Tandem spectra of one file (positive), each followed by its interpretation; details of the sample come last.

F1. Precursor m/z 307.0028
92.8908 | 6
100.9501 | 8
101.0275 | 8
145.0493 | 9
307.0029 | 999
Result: Ion formula C10H9ClN4NaO2S+; adduct and structure open. Another ion of the same compound would help confirm this. Retention 2.6 min.

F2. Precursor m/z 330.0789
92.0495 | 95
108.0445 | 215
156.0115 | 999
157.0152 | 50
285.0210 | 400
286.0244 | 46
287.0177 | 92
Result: Mass differences fit C2H7N to 285.0210. By mass alone: 108.0445 C6H6NO+, 92.0495 C6H6N+. Formula: undetermined. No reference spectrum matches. Retention 2.6 min.

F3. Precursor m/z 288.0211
68.0499 | 51 C4H6N+
92.0496 | 207 C6H6N+
108.0445 | 481 C6H6NO+
109.0479 | 77
110.0602 | 44 C6H8NO+
132.0138 | 42
156.0116 | 999 C6H6NO2S+
157.0152 | 177
158.0074 | 273
288.0214 | 42 C10H11ClN3O3S+ precursor
Result: Tentatively Cc1onc(NS(=O)(=O)c2ccc(N)cc2)c1Cl (C10H10ClN3O3S, [M+H]+). Retention 2.6 min.
Possible structures for C10H10ClN3O3S [M+H]+ (probability): Cc1onc(NS(=O)(=O)c2ccc(N)cc2)c1Cl (0.67); other (0.33)

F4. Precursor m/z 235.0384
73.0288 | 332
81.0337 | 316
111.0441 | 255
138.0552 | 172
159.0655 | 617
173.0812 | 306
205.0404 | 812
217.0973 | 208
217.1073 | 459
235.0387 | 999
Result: Ion formula probably C10H8ClN4O+. The call may need more than this one scan. Retention 2.7 min.

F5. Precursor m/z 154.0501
58.0656 | 123
59.0735 | 116
80.0497 | 159 C5H6N+
81.0338 | 87 C5H5O+
107.0605 | 83
108.0445 | 999 C6H6NO+
108.0808 | 91
125.0711 | 298
126.0551 | 665 C6H8NO2+
136.0758 | 146
Result: Likely formula C7H7NO3 ([M+H]+, ion C7H8NO3+). Retention 2.7 min.

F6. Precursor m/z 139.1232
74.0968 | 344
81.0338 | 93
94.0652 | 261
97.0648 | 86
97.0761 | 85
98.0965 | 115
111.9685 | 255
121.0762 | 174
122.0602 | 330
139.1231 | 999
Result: Ion formula probably C8H15N2+. Retention 2.7 min.

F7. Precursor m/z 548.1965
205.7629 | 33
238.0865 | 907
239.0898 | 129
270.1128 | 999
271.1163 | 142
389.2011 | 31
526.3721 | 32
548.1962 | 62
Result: Formula: undetermined. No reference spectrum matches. Retention 2.7 min.

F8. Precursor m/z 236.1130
57.0340 | 158 C3H5O+
85.0285 | 125 C4H5O2+
90.9767 | 209
101.0598 | 301 C5H9O2+
159.0655 | 999 C7H11O4+
176.0707 | 117
179.1068 | 124
194.0817 | 170
217.0973 | 122
219.1131 | 121
Result: Ion formula probably C9H18NO6+. Retention 2.7 min.
Possible structures for C9H14O6 [M+NH4]+ (probability): triacetin, CC(=O)OCC(COC(C)=O)OC(C)=O (0.25); other (0.75)

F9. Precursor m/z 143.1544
72.0811 | 220 C4H10N+
84.9599 | 791
98.0602 | 298
99.0442 | 180
100.1122 | 999 C6H14N+
102.9704 | 160
114.1153 | 913
125.0234 | 108
126.0550 | 127
143.1544 | 200 C8H19N2+ precursor
Result: Likely formula C8H18N2 ([M+H]+, ion C8H19N2+). Retention 2.8 min.

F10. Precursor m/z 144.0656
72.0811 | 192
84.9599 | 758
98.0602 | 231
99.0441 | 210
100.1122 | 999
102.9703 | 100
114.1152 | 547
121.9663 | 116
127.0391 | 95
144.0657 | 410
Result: Ion formula C6H10NO3+; adduct and structure open. This scan alone may not settle the call. Some main peaks are unassigned, so the spectrum may be mixed. Retention 2.8 min.

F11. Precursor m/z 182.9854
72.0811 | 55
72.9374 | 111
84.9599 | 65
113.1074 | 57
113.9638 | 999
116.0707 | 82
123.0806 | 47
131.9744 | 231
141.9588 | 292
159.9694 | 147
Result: Reads as inorganic or metal-containing ion. Retention 2.8 min.

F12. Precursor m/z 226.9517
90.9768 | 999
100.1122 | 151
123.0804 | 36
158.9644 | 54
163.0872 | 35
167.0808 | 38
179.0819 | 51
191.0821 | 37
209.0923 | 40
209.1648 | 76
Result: Likely salt cluster ion: C3H3O6Na4+. Retention 2.8 min.

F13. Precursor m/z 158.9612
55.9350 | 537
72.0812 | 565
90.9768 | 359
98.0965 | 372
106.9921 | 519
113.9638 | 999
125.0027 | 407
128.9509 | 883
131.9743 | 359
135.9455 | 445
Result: Reads as inorganic or metal-containing ion. Retention 2.9 min.

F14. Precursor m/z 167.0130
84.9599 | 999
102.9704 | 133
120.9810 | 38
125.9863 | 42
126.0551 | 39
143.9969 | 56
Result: Reads as inorganic or metal-containing ion. Retention 2.9 min.

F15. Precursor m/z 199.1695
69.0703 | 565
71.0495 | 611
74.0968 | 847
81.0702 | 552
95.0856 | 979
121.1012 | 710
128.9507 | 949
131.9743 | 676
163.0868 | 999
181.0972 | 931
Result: Likely formula C12H22O2 ([M+H]+, ion C12H23O2+). Retention 2.9 min.

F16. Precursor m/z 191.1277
59.0497 | 95 C3H7O+
73.0288 | 70 C3H5O2+
73.0651 | 999 C4H9O+
81.0337 | 81 C5H5O+
96.0444 | 140
101.0598 | 997 C5H9O2+
108.0446 | 94
122.0600 | 103
128.0194 | 206
133.0652 | 67
Result: Likely formula C9H18O4 ([M+H]+, ion C9H19O4+). Retention 2.9 min.

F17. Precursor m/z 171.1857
72.0448 | 71
72.0811 | 76 C4H10N+
89.0711 | 102
100.1122 | 999 C6H14N+
101.1156 | 67
113.1075 | 67 C6H13N2+
126.0550 | 131
127.0391 | 66
142.1467 | 229
171.1859 | 70 C10H23N2+ precursor
Result: Likely formula C10H22N2 ([M+H]+, ion C10H23N2+). Retention 2.9 min.

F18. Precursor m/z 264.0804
53.0392 | 32 C4H5+
77.0389 | 75 C6H5+ phenyl
95.0494 | 208 C6H7O+
123.0792 | 199 C6H9N3+•
128.9537 | 93
141.0006 | 170 C6H5O2S+
198.1023 | 64 C12H12N3+
211.9159 | 39
264.0803 | 999 C12H14N3O2S+ precursor
Result: [M+H]+ of C12H13N3O2S, probably N-(4,6-dimethylpyrimidin-2-yl)benzenesulfonamide, Cc1cc(C)nc(NS(=O)(=O)c2ccccc2)n1. Likely class: Benzene and substituted derivatives. Retention 2.9 min.
Possible structures for C12H13N3O2S [M+H]+ (probability): N-(4,6-dimethylpyrimidin-2-yl)benzenesulfonamide, Cc1cc(C)nc(NS(=O)(=O)c2ccccc2)n1 (0.75); other (0.25)

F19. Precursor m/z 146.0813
71.0494 | 127 C4H7O+
81.0337 | 249 C5H5O+
83.0493 | 170 C5H7O+
99.0441 | 291 C5H7O2+
100.0758 | 285 C5H10NO+
100.1121 | 999
101.1154 | 150
123.9644 | 193
128.0707 | 225 C6H10NO2+
146.0812 | 343 C6H12NO3+ precursor
Result: Ion formula C6H12NO3+; adduct and structure open. Retention 2.9 min.
Possible structures for C6H11NO3 [M+H]+ (probability): 5-oxo-norleucine, CC(=O)CCC(N)C(=O)O (0.09); 6-amino-2-oxohexanoic acid, NCCCCC(=O)C(=O)O (0.03); other (0.88)

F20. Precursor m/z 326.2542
57.0341 | 62 C3H5O+
59.0497 | 999 C3H7O+
60.0530 | 37
115.0755 | 36
117.0911 | 422 C6H13O2+
175.1331 | 61 C9H19O3+
193.1434 | 32
309.2270 | 119 C15H33O6+
Result: Tentatively PPG (5), CC(O)COC(C)COC(C)COC(C)COC(C)CO (C15H32O6, [M+NH4]+). Likely class: Organooxygen compounds. Retention 2.9 min.
Possible structures for C15H32O6 [M+NH4]+ (probability): PPG (5), CC(O)COC(C)COC(C)COC(C)COC(C)CO (0.70); OCCCOCCCOCCCOCCCOCCCO (0.09); CC(O)COCC(C)OC(C)COCC(C)OC(C)CO (0.03); other (0.18)

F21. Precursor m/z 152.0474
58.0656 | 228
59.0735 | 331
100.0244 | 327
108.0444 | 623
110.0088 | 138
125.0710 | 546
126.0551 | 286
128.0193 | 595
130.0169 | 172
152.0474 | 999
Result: Ion formula C6H11KNO+; adduct and structure open. Another ion of the same compound would help confirm this. Some main peaks are unassigned, so the spectrum may be mixed. Retention 3.0 min.

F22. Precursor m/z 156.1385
57.0704 | 147 C4H9+
72.0812 | 999 C4H10N+
97.0078 | 86
97.0649 | 145 C6H9O+
106.9920 | 241
111.0442 | 85
112.0757 | 123 C6H10NO+
113.1075 | 130
114.0915 | 95 C6H12NO+
125.0027 | 212
Result: Likely formula C9H17NO ([M+H]+, ion C9H18NO+). Retention 3.0 min.

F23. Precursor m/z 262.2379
81.0699 | 40 C6H9+
82.9145 | 36
88.0759 | 132 C4H10NO+
99.0807 | 41 C6H11O+
102.0914 | 103 C5H12NO+
107.9684 | 38
129.9536 | 39
200.2011 | 487 C12H26NO+
201.2048 | 60
262.2380 | 999 C14H32NO3+ precursor
Result: Tentatively 2-[2-(2-hydroxyethoxy)ethyl-octylamino]ethanol, CCCCCCCCN(CCO)CCOCCO (C14H31NO3, [M+H]+). Likely class: Organonitrogen compounds. Retention 3.0 min.
Possible structures for C14H31NO3 [M+H]+ (probability): 2-[2-(2-hydroxyethoxy)ethyl-octylamino]ethanol, CCCCCCCCN(CCO)CCOCCO (0.56); other (0.44)

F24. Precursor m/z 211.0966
80.9480 | 51
105.0336 | 605 C7H5O+
106.0369 | 57
107.0857 | 52 C8H11+
126.1277 | 55
141.1389 | 70
149.0599 | 999 C9H9O2+
150.0632 | 129
167.1548 | 67
194.0813 | 48
Result: Likely formula C11H14O4 ([M+H]+, ion C11H15O4+). This scan alone may not settle the call. Retention 3.0 min.
Possible structures for C11H14O4 [M+H]+ (probability): 2-(2-Hydroxyethoxy)ethyl benzoate, O=C(OCCOCCO)c1ccccc1 (0.17); other (0.83)

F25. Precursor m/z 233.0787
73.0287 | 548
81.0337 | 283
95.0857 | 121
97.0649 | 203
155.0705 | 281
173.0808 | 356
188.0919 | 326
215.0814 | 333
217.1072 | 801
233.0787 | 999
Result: Ion formula C11H14NaO4+; adduct and structure open. Another ion of the same compound would help confirm this. Retention 3.0 min.

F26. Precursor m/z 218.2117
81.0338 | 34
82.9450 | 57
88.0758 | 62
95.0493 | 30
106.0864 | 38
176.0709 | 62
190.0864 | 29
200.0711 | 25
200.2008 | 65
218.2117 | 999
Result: Ion formula probably C12H28NO2+. Retention 3.0 min.

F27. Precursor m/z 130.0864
67.0546 | 186 C5H7+
84.0445 | 328 C4H6NO+
84.0810 | 750 C5H10N+
86.0602 | 187 C4H8NO+
88.0758 | 292 C4H10NO+
88.1124 | 197
88.9527 | 767
97.0077 | 190
112.0758 | 316 C6H10NO+
130.0865 | 999 C6H12NO2+ precursor
Result: Likely formula C6H11NO2 ([M+H]+, ion C6H12NO2+). Retention 3.0 min.

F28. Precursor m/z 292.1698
58.0657 | 224 C3H8N+
84.0810 | 484 C5H10N+
91.0543 | 219 C7H7+
129.0546 | 99
203.0858 | 73 C16H11+
219.1172 | 211 C17H15+
229.1014 | 317 C18H13+
230.1048 | 114
247.1122 | 213 C18H15O+
292.1697 | 999 C20H22NO+ precursor
Result: Likely formula C20H21NO ([M+H]+, ion C20H22NO+). Likely class: Dibenzocycloheptenes. Retention 3.1 min.
Possible structures for C20H21NO [M+H]+ (probability): CN(C)CCC=C1c2ccccc2C2OC2c2ccccc21 (0.24); CN(C)CCC=C1c2ccccc2CC(=O)c2ccccc21 (in silico) (0.14); other (0.62)

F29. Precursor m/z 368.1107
79.9274 | 46
91.8929 | 59
94.0408 | 50 C6H6O+•
103.9431 | 50
105.0387 | 49
234.0015 | 53 C8H5NNaO6+
350.1007 | 367 C18H17NNaO5+
351.1042 | 85
357.4015 | 54
368.1108 | 999 C18H19NNaO6+ precursor
Result: Likely formula C18H19NO6 ([M+Na]+, ion C18H19NNaO6+). Another ion of the same compound would help confirm this. Retention 3.1 min.

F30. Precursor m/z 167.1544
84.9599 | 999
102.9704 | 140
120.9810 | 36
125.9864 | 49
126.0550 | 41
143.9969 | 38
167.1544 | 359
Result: Ion formula probably C10H19N2+. The call may need more than this one scan. Some main peaks are unassigned, so the spectrum may be mixed. Retention 3.2 min.

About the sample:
Instrument: Q Exactive
This injection: run type: pooled QC; method: pooled QC mix
Accession: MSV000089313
